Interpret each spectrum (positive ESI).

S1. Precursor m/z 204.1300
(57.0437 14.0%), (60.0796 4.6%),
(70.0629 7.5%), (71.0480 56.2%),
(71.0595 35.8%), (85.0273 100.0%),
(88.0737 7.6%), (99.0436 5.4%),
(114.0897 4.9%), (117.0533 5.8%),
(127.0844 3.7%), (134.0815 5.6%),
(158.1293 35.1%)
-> Fragments with one fitting formula: 88.0737 C4H10NO+, 70.0629 C4H8N+. RT 304 s.

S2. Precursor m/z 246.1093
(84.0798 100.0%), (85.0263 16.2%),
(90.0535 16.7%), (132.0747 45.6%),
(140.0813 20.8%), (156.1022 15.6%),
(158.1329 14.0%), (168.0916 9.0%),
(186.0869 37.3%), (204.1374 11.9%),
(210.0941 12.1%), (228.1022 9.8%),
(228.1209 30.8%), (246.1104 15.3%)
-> Precursor loses C2H4O2 to 186.0869. Fragments with one fitting formula: 90.0535 C3H8NO2+, 84.0798 C5H10N+. Often a marker: 84.0798 (lysine or pipecolate immonium); isomers are possible. RT 304 s.

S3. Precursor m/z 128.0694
(42.0336 4.2%) (C2H4N+ (loss of C4H6O2)), (43.0337 3.5%),
(54.0343 8.4%) (C3H4N+ (loss of C3H6O2)), (55.0532 100.0%) (C4H7+ (loss of C2H3NO2)),
(56.0487 6.4%) (C3H6N+ (loss of C3H4O2)), (68.0499 6.2%) (C4H6N+ (loss of C2H4O2)),
(81.0426 39.5%), (82.0471 44.5%),
(82.0642 75.6%) (C5H8N+ (loss of CH2O2)), (83.0583 3.9%),
(84.0535 10.2%), (84.0798 10.2%) (C5H10N+ (loss of CO2)),
(86.0585 25.7%) (C4H8NO+ (loss of C2H2O)), (128.0704 10.1%) (precursor)
-> C6H10NO2+; most likely C6H9NO2 as [M+H]+. No structure assigned. RT 305 s.

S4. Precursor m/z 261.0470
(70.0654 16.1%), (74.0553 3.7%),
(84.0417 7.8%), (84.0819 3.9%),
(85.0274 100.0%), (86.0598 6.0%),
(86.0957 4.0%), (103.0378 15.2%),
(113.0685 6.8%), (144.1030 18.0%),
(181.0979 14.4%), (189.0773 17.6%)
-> Fragments with one fitting formula: 103.0378 C4H7O3+, 86.0598 C4H8NO+, 70.0654 C4H8N+. Often a marker: 70.0654 (proline immonium); isomers are possible. RT 305 s.

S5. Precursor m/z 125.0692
(54.0338 3.2%), (55.0536 12.9%) (C4H7+ (loss of C2H2N2O)),
(56.0490 6.5%) (C3H6N+ (loss of C3H3NO)), (58.0642 41.4%) (C3H8N+ (loss of C3HNO)),
(59.0718 20.0%), (72.0820 12.9%),
(81.0429 70.4%) (C4H5N2+ (loss of C2H4O)), (95.0618 40.2%),
(96.0672 100.0%), (97.0734 6.4%),
(97.0817 12.8%), (107.0614 4.5%) (C6H7N2+ (loss of H2O)),
(118.0877 63.7%)
-> Tentative composition C6H9N2O+. This spectrum alone may not be enough to confirm it. RT 305 s.

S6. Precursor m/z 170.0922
(41.0354 12.1%), (69.0336 26.1%) (C4H5O+),
(83.0589 57.3%) (C4H7N2+ (loss of C3H5NO2)), (92.0511 30.1%),
(93.0582 100.0%), (96.0756 18.5%),
(97.0450 24.8%), (97.0642 77.4%) (C6H9O+ (loss of CH3N3O)),
(109.0765 52.5%) (C6H9N2+ (loss of CH3NO2)), (109.0952 13.1%),
(124.0437 28.0%), (124.0852 84.0%) (C6H10N3+ (loss of CH2O2)),
(135.1197 29.2%), (153.1284 23.3%)
-> C7H12N3O2+; most likely C7H11N3O2 as [M+H]+. No structure assigned. RT 306 s.
Possible structures for C7H11N3O2 [M+H]+ (probability): 1-Methyl-L-histidine, Cn1cnc(CC(N)C(=O)O)c1: 9%; 2-[(1-methylimidazol-4-yl)amino]propanoic acid, CC(Nc1cn(C)cn1)C(=O)O: 4%; 2-amino-3-(1H-imidazol-2-yl)-2-methylpropanoic acid, CC(N)(Cc1ncc[nH]1)C(=O)O: 3%; not listed: 84%

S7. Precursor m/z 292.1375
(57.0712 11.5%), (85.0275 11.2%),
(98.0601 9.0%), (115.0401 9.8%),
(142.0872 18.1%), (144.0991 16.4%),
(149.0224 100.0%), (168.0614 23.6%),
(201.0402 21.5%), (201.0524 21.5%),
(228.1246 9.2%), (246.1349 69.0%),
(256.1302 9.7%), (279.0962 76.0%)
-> Precursor loses CH2O2 to 246.1349. Fragments with one fitting formula: 142.0872 C7H12NO2+, 57.0712 C4H9+. RT 306 s.

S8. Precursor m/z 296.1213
(46.0638 32.7%) (C2H8N+), (59.0486 14.5%) (C3H7O+),
(84.0793 23.0%) (C5H10N+), (86.0970 27.2%) (C5H12N+),
(98.0573 20.7%) (C3H9NNaO+), (128.1040 19.0%),
(130.0857 33.4%) (C6H12NO2+), (149.0234 76.7%) (C8H5O3+),
(176.0784 100.0%) (C7H11N3NaO+), (206.0914 24.0%) (C10H12N3O2+ (loss of CH7NaO3)),
(212.1159 48.8%), (223.9740 25.1%),
(232.1196 51.0%), (260.1508 54.0%)
-> C11H19N3NaO5+; most likely C11H19N3O5 as [M+Na]+. No structure assigned. This ion alone may not settle the call. RT 306 s.

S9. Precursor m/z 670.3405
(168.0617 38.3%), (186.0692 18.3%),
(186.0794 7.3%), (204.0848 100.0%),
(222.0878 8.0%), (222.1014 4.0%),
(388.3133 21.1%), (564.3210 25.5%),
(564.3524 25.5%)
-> No confident match or formula. RT 306 s.

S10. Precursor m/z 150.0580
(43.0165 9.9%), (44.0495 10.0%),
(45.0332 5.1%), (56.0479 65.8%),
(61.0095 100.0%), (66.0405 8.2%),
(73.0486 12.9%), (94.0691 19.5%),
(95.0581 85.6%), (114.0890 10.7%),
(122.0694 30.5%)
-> Fragments with one fitting formula: 56.0479 C3H6N+, 45.0332 C2H5O+, 44.0495 C2H6N+, 43.0165 C2H3O+. RT 306 s.

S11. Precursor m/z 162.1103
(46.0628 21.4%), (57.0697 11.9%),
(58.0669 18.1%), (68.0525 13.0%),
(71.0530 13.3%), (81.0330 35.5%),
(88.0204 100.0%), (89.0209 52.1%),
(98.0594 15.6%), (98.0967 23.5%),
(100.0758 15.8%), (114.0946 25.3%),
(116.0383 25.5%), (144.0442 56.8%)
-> Fragments with one fitting formula: 89.0209 C3H5O3+. RT 306 s.

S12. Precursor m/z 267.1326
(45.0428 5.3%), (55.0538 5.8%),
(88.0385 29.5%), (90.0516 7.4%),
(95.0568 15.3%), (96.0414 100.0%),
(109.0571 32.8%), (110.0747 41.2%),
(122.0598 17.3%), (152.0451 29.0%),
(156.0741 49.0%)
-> Fragments with one fitting formula: 88.0385 C3H6NO2+, 55.0538 C4H7+. RT 306 s.

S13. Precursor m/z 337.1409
(70.0629 10.8%) (C4H8N+), (78.9853 5.7%) (CH3O2S+),
(109.0622 10.1%) (C7H9O+), (116.0655 10.4%),
(154.0846 44.0%) (C8H12NO2+), (158.0240 4.0%),
(182.0810 100.0%) (C9H12NO3+), (187.0525 4.4%) (C7H11N2O2S+)
-> Tentative composition C13H25N2O6S+. RT 306 s.

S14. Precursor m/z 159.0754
(68.0486 8.0%) (C4H6N+ (loss of C2H5NO3)), (70.0641 100.0%) (C4H8N+ (loss of C2H3NO3)),
(82.0509 6.9%), (83.0570 3.9%),
(86.0589 3.9%), (95.0581 5.8%) (C5H7N2+ (loss of CH2O2 + H2O)),
(96.0434 3.7%), (97.0750 32.5%) (C5H9N2+ (loss of CH2O3)),
(98.9736 9.2%), (111.0543 4.9%) (C5H7N2O+ (loss of CH4O2)),
(123.0537 3.8%), (143.0789 8.1%)
-> C6H11N2O3+; most likely C6H10N2O3 as [M+H]+. No structure assigned. RT 307 s.

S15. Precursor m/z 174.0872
(41.0380 7.2%) (C3H5+), (60.0551 6.5%),
(67.0536 6.2%) (C5H7+), (68.0484 20.7%) (C4H6N+),
(69.0324 5.1%) (C4H5O+), (70.0640 74.3%) (C4H8N+),
(71.0474 10.7%), (71.0673 5.3%),
(83.0493 7.8%) (C5H7O+ (loss of CH5N3O2)), (84.0794 6.1%) (C5H10N+ (loss of CH2N2O3)),
(86.0581 10.3%) (C4H8NO+ (loss of C2H4N2O2)), (96.0430 69.6%) (C5H6NO+ (loss of CH6N2O2)),
(112.0749 5.4%), (114.0537 100.0%) (C5H8NO2+ (loss of CH4N2O))
-> C6H12N3O3+; most likely C6H11N3O3 as [M+H]+. No structure assigned. Likely class: Carboxylic acids and derivatives. RT 307 s.
Possible structures for C6H11N3O3 [M+H]+ (probability): 2-oxoarginine, N=C(N)NCCCC(=O)C(=O)O: 47%; 5-(hydrazinylmethylideneamino)-2-oxopentanoic acid, NN=CNCCCC(=O)C(=O)O: 4%; not listed: 49%

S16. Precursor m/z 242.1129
(68.0494 3.1%), (70.0629 7.8%) (C4H8N+),
(96.0664 17.4%), (97.0767 4.1%) (C5H9N2+),
(109.0752 100.0%) (C6H9N2+), (124.0863 3.1%),
(126.1017 13.6%) (C6H12N3+), (151.0852 9.7%) (C8H11N2O+ (loss of C2H5NO3)),
(153.0637 22.5%) (C7H9N2O2+ (loss of C3H7NO2)), (168.1153 6.0%),
(170.0957 32.2%), (186.2233 3.8%),
(197.1026 17.7%), (198.1167 5.2%)
-> C10H16N3O4+; most likely C10H15N3O4 as [M+H]+. No structure assigned. RT 307 s.

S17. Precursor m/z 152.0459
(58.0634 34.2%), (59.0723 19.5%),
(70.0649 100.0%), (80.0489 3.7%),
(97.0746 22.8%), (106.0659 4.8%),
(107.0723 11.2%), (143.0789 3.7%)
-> Fragments with one fitting formula: 70.0649 C4H8N+, 58.0634 C3H8N+. Often a marker: 70.0649 (proline immonium); isomers are possible. Formula candidates: C4H11NO3P+ (60% of fragment height). RT 308 s.

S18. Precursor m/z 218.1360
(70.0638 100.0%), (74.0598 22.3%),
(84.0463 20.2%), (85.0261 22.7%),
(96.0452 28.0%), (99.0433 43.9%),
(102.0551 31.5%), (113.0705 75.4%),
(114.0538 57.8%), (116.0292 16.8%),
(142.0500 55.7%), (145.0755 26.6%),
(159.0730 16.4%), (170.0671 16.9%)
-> Fragments with one fitting formula: 74.0598 C3H8NO+, 70.0638 C4H8N+. Often a marker: 70.0638 (proline immonium); isomers are possible. RT 308 s.

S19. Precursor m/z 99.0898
(41.0383 14.0%) (C3H5+ (loss of C2H6N2)), (43.0153 14.3%),
(53.0395 21.2%) (C4H5+ (loss of CH6N2)), (54.0384 10.7%),
(54.9844 27.0%), (55.0537 100.0%) (C4H7+ (loss of CH4N2)),
(56.0485 5.5%) (C3H6N+ (loss of C2H5N)), (77.0377 19.2%),
(79.0508 19.4%), (79.0577 6.5%),
(80.9767 32.8%), (81.0431 19.7%),
(82.0644 82.5%) (C5H8N+ (loss of NH3)), (99.0919 87.0%) (precursor)
-> C5H11N2+; most likely C5H10N2 as [M+H]+. No structure assigned. RT 308 s.

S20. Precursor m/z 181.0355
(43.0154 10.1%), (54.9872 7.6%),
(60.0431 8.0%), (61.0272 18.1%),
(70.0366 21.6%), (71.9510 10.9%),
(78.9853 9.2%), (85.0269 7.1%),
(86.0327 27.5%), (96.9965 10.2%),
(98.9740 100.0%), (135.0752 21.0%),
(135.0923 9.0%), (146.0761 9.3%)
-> Fragments with one fitting formula: 61.0272 C2H5O2+, 60.0431 C2H6NO+. RT 308 s.

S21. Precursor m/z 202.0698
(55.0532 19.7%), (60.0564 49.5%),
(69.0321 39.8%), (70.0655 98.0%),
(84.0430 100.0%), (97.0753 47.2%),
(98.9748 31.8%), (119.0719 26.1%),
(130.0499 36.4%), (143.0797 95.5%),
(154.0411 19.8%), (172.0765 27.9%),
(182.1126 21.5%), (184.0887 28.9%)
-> Tentative composition C8H12NO5+. RT 308 s.

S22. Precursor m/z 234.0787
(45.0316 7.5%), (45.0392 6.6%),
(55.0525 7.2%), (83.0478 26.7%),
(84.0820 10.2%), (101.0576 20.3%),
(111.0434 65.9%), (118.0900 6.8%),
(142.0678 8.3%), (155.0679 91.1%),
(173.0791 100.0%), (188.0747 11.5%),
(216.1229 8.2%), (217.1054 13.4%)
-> Precursor loses CH2O2 to 188.0747. Formula candidates: C9H16NO4S+ (74% of fragment height). Top candidate: [M+H]+ of C9H15NO4S. Assuming C9H16NO4S+: fragment formulas: 188.0747 C8H14NO2S+, 173.0791 C8H13O4+, 155.0679 C8H11O3+, 142.0678 C7H12NS+, 111.0434 C6H7O2+, 101.0576 C5H9O2+, 84.0820 C5H10N+, 83.0478 C5H7O+, 55.0525 C4H7+, 45.0316 C2H5O+. RT 308 s.

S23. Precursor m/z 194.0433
(75.0240 15.9%), (84.0420 4.5%),
(92.0484 4.7%) (C6H6N+), (101.0628 7.4%),
(107.0479 10.1%) (C7H7O+ (loss of C2HNO3)), (120.0396 8.0%),
(120.0480 8.0%), (121.0283 26.9%) (C7H5O2+ (loss of C2H3NO2)),
(125.1014 13.6%), (132.0413 4.2%),
(135.0443 28.4%) (C8H7O2+ (loss of CHNO2)), (148.0386 100.0%) (C8H6NO2+ (loss of CH2O2)),
(148.0825 34.2%)
-> C9H8NO4+; most likely C9H7NO4 as [M+H]+. No structure assigned. RT 309 s.
Possible structures for C9H7NO4 [M+H]+ (probability): 5,6-Dihydroxy-1H-indole-2-carboxylic acid, O=C(O)c1cc2cc(O)c(O)cc2[nH]1: 13%; Dopachrome, O=C1C=C2CC(C(=O)O)NC2=CC1=O: 12%; not listed: 75%

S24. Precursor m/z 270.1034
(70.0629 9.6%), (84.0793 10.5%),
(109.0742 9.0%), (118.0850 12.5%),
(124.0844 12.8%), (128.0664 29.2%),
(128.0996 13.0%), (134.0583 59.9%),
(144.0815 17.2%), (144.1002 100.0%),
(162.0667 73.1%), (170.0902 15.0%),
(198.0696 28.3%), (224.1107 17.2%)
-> Fragments with one fitting formula: 118.0850 C5H12NO2+, 84.0793 C5H10N+, 70.0629 C4H8N+. RT 309 s.

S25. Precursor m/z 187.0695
(70.0641 100.0%) (C4H8N+), (81.0425 20.1%) (C4H5N2+),
(82.0498 15.2%), (84.0805 23.6%) (C5H10N+),
(85.0287 12.4%) (C4H5O2+), (88.0214 12.6%),
(95.0596 27.3%) (C5H7N2+ (loss of C2H4O4)), (96.0651 12.1%),
(97.0727 39.7%), (122.0468 19.8%),
(140.0547 42.4%), (141.0662 21.3%) (C6H9N2O2+ (loss of CH2O2)),
(143.0770 13.4%), (169.0644 18.9%)
-> Tentative composition C7H11N2O4+. RT 310 s.
Possible structures for C7H10N2O4 [M+H]+ (probability): O=C(O)C1=NCCCC(C(=O)O)N1 (in silico): 12%; not listed: 88%

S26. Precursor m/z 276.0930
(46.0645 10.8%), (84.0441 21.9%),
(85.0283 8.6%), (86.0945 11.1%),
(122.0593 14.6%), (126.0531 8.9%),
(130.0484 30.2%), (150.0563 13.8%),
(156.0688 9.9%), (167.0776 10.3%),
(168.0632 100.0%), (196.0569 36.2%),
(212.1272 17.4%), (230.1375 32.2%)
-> Fragments with one fitting formula: 86.0945 C5H12N+, 46.0645 C2H8N+. RT 310 s.

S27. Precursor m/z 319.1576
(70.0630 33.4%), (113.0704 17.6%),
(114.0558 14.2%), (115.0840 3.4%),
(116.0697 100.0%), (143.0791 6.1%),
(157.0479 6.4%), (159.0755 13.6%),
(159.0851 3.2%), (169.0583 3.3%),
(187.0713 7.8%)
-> Fragments with one fitting formula: 116.0697 C5H10NO2+, 114.0558 C5H8NO2+, 70.0630 C4H8N+. Often a marker: 70.0630 (proline immonium); isomers are possible. RT 310 s.

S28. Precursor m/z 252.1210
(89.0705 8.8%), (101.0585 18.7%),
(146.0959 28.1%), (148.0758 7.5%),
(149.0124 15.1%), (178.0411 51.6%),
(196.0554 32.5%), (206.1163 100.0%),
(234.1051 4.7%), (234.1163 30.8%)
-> Precursor loses CH2O2 to 206.1163. Fragments with one fitting formula: 89.0705 C3H9N2O+. RT 310 s.

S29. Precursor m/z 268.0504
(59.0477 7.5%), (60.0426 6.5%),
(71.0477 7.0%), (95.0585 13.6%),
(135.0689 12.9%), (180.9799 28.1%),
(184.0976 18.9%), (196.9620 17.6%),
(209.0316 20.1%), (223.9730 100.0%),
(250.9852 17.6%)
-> Fragments with one fitting formula: 60.0426 C2H6NO+, 59.0477 C3H7O+. RT 310 s.

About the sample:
Preparation in this study: UPLC-QTOF-MS of vinegar, positive mode.
Study design: Metabolites in vinegar were profiled by UPLC-QTOF-MS.
Method: positive mode UPLC-QTOF
Run type: pooled QC
Data set: Analysis of metabolites in vinegar using UPLC-Qtof-MS
